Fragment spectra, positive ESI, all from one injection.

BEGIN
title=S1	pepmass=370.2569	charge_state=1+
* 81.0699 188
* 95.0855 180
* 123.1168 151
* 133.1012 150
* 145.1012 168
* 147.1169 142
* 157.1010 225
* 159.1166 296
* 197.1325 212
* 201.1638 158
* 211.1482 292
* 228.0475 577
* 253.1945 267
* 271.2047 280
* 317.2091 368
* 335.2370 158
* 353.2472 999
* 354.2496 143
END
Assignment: Ion C20H36NO5+, likely [M+NH4]+ of C20H32O5; structure open. Retention time: 4.0 min.
Fragment ions: 81.0699: C6H9+; 95.0855: C7H11+; 123.1168: C9H15+; 133.1012: C10H13+; 145.1012: C11H13+; 147.1169: C11H15+; 157.1010: C12H13+; 159.1166: C12H15+; 197.1325: C15H17+; 201.1638: C15H21+; 253.1945: C19H25+; 271.2047: C19H27O+ loss of CH9NO4; 317.2091: C20H29O3+ loss of 2 H2O + NH3

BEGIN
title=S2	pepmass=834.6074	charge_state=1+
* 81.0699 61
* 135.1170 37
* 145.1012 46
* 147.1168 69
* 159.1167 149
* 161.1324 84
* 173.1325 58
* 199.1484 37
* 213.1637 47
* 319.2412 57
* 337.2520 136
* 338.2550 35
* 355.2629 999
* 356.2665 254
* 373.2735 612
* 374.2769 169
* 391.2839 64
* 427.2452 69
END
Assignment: Ion formula probably C48H84NO10+. Retention time: 4.0 min.
Fragment ions: 81.0699: C6H9+; 145.1012: C11H13+; 147.1168: C11H15+; 159.1167: C12H15+; 161.1324: C12H17+; 173.1325: C13H17+; 213.1637: C16H21+; 319.2412: C24H31+; 337.2520: C24H33O+; 355.2629: C24H35O2+; 373.2735: C24H37O3+; 391.2839: C24H39O4+

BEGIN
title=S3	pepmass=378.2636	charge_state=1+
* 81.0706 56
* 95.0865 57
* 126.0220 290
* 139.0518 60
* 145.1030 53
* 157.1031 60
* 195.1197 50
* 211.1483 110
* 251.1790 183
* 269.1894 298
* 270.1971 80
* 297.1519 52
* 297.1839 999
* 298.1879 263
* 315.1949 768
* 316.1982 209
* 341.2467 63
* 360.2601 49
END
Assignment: Ion C22H36NO4+, likely [M+NH4]+ of C22H32O4; structure open. Likely class: Prenol lipids. Retention time: 4.0 min.
Fragment ions: 81.0706: C6H9+; 95.0865: C7H11+; 251.1790: C19H23+; 269.1894: C19H25O+; 297.1839: C20H25O2+ loss of C2H11NO2; 315.1949: C20H27O3+ loss of C2H9NO

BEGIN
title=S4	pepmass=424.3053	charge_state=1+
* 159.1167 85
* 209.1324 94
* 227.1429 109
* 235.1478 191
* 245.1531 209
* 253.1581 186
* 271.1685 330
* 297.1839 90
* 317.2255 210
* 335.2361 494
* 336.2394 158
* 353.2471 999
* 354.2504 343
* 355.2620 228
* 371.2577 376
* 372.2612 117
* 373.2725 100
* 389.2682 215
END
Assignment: Tentatively 7-Ketodeoxycholic acid, CC(CCC(=O)O)C1CCC2C3C(=O)CC4CC(O)CCC4(C)C3CC(O)C12C (C24H38O5, [M+NH4]+). Likely class: Steroids and steroid derivatives. Retention time: 4.0 min.
Fragment ions: 159.1167: C12H15+; 209.1324: C16H17+; 227.1429: C16H19O+; 335.2361: C24H31O+ loss of H11NO4; 353.2471: C24H33O2+ loss of H9NO3; 371.2577: C24H35O3+ loss of 2 H2O + NH3; 389.2682: C24H37O4+ loss of H2O + NH3
Possible structures for C24H38O5 [M+NH4]+ (probability): 7-Ketodeoxycholic acid, CC(CCC(=O)O)C1CCC2C3C(=O)CC4CC(O)CCC4(C)C3CC(O)C12C, p=0.66; something else, p=0.34

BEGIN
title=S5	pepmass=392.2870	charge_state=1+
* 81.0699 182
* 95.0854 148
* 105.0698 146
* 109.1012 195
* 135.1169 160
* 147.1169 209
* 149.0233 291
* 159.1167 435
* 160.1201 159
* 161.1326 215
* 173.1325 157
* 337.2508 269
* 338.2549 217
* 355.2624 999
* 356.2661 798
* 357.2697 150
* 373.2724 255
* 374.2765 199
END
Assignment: Ion C24H39O4+, likely [M+H]+ of C24H38O4; structure open. Likely class: Steroids and steroid derivatives. The selected precursor is its M+1 isotope peak. Retention time: 4.0 min.

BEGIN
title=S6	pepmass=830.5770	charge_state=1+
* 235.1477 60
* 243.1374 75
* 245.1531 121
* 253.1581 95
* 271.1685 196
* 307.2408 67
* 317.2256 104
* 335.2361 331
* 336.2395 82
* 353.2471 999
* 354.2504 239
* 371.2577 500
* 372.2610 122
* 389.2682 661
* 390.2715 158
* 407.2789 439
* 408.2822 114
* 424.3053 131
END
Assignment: Tentatively 3-alpha-7-beta-12-keto, CC(CCC(=O)O)C1CCC2C3C(O)CC4CC(O)CCC4(C)C3CC(=O)C12C (C24H38O5, [2M+NH4]+). Likely class: Steroids and steroid derivatives. This ion alone may not settle the call. Retention time: 4.1 min.
Fragment ions: 235.1477: C18H19+; 243.1374: C16H19O2+; 245.1531: C16H21O2+; 253.1581: C18H21O+; 271.1685: C18H23O2+; 307.2408: C23H31+; 317.2256: C24H29+; 335.2361: C24H31O+; 353.2471: C24H33O2+; 371.2577: C24H35O3+; 389.2682: C24H37O4+; 407.2789: C24H39O5+; 424.3053: C24H42NO5+

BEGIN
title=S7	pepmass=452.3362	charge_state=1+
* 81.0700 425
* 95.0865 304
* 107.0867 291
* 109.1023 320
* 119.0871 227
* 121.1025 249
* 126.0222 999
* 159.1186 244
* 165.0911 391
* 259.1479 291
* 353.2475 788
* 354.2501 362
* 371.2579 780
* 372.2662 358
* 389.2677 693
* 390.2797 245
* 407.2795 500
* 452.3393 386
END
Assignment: Ion formula probably C26H46NO5+. Retention time: 4.1 min.
Fragment ions: 81.0700: C6H9+; 95.0865: C7H11+; 107.0867: C8H11+; 109.1023: C8H13+; 165.0911: C10H13O2+; 353.2475: C24H33O2+ loss of C2H13NO3; 371.2579: C24H35O3+ loss of C2H11NO2; 372.2662: C24H36O3+•; 389.2677: C24H37O4+ loss of C2H9NO; 407.2795: C24H39O5+ loss of C2H7N; 452.3393: precursor

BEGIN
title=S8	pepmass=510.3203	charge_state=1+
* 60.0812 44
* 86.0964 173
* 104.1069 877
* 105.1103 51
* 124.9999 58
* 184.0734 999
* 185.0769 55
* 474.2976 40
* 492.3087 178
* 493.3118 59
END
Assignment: A weak lead: LPC 16:1;O, C24H48NO8P, [M+H]+. Retention time: 4.1 min.
Fragment ions: 60.0812: C3H10N+; 86.0964: C5H12N+; 104.1069: C5H14NO+; 124.9999: C2H6O4P+; 184.0734: C5H15NO4P+; 474.2976: C24H45NO6P+ loss of 2 H2O; 492.3087: C24H47NO7P+ loss of H2O

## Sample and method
Sample origin: Mus musculus
Acquired on: Q-Exactive
Preparation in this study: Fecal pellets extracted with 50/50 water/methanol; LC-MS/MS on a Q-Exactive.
This injection: extract: 50/50 water/methanol; dose: 8 weeks; time: collection 12; setting: On counter; cage: 4; material: feces; latitude and longitude as deposited: 32.84 N, 117.26 W; treatment: room air control; medium: high-fat diet; genotype: LDLR knockout
Data set: Mouse Fecal Metabolites
Accession: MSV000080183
